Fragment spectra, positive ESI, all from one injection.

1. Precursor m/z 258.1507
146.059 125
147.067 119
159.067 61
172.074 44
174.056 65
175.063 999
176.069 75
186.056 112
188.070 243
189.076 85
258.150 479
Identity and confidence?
Likely calcium adduct ion: CaC13H25NNa+. Estimated probability 0.64. Eluted at 5.0 min.

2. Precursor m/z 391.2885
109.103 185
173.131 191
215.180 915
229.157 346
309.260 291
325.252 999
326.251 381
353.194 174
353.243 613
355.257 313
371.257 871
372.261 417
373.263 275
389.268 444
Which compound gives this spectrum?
Fragments with one fitting formula: 173.131 C13H17+. No confident formula. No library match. Eluted at 5.0 min.

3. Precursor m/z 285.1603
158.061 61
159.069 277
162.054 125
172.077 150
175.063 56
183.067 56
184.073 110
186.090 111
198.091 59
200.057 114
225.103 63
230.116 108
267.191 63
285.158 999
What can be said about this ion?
No confident formula. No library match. Eluted at 5.1 min.

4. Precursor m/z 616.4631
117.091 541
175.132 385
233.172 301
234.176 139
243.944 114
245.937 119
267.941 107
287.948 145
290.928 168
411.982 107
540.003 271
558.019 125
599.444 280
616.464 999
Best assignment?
Tentative composition C30H66NO11+. This scan alone may not settle the call. Eluted at 5.0 min.

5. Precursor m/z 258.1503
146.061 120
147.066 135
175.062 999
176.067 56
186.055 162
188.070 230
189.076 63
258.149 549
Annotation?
Likely calcium adduct ion: CaC13H25NNa+. Estimated probability 0.64. Eluted at 5.1 min.

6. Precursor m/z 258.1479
146.060 150 C9H8NO+
147.066 53
174.054 48 C10H8NO2+
175.063 999 C10H9NO2+•
176.066 72
186.055 151 C11H8NO2+
188.070 230 C11H10NO2+
258.148 492 precursor
Best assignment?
Likely formula C16H19NO2 ([M+H]+, ion C16H20NO2+). Estimated probability 0.72. Eluted at 5.0 min.

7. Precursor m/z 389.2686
147.115 73
159.118 97
161.131 69
215.180 198 C16H23+
231.177 60
325.252 999 C23H33O+
326.258 258
335.235 98
353.248 239 C24H33O2+
354.251 69
371.260 776
372.258 155
387.255 68
389.264 123 precursor
Best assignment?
Tentatively 7alpha-hydroxy-3-oxochol-4-en-24-oate, CC(CCC(=O)O)C1CCC2C3C(O)CC4=CC(=O)CCC4(C)C3CCC12C or a related isomer (C24H36O4, [M+H]+). Class: Steroids and steroid derivatives. This scan alone may not settle the call. Estimated probability 0.51. Eluted at 5.0 min.
Candidates for C24H36O4 [M+H]+, with the chance of each: 40% 7alpha-hydroxy-3-oxochol-4-en-24-oate, CC(CCC(=O)O)C1CCC2C3C(O)CC4=CC(=O)CCC4(C)C3CCC12C; 11% 6beta-Hydroxy-3-oxochol-4-en-24-oic Acid, CC(CCC(=O)O)C1CCC2C3CC(O)C4=CC(=O)CCC4(C)C3CCC12C; 8% 12beta-Hydroxy-3-oxochol-4-en-24-oic Acid, CC(CCC(=O)O)C1CCC2C3CCC4=CC(=O)CCC4(C)C3CC(O)C12C; 3% CC(CCC(=O)O)C1CCC2C3CCC4=CC(=O)CCC4(C)C3(O)CCC12C; 38% something else

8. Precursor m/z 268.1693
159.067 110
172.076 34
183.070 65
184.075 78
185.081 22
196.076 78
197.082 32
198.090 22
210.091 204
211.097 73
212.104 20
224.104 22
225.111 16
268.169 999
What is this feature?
Tentative formulas, best first: C18H22NO+, score 0.94. If right, neutral C18H21NO, [M+H]+. Under C18H22NO+: fragment formulas: 210.091 C14H12NO+, 198.090 C13H12NO+, 196.076 C13H10NO+, 184.075 C12H10NO+, 172.076 C11H10NO+. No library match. Eluted at 5.1 min.

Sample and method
Sample origin: Homo sapiens
Acquired on: maXis
Study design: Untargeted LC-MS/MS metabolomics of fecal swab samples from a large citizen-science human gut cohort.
Material: feces
Clinical group: unhealthy (not otherwise specified)
Extract: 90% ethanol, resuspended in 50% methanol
Title: AmericanGut3K dataset
Repository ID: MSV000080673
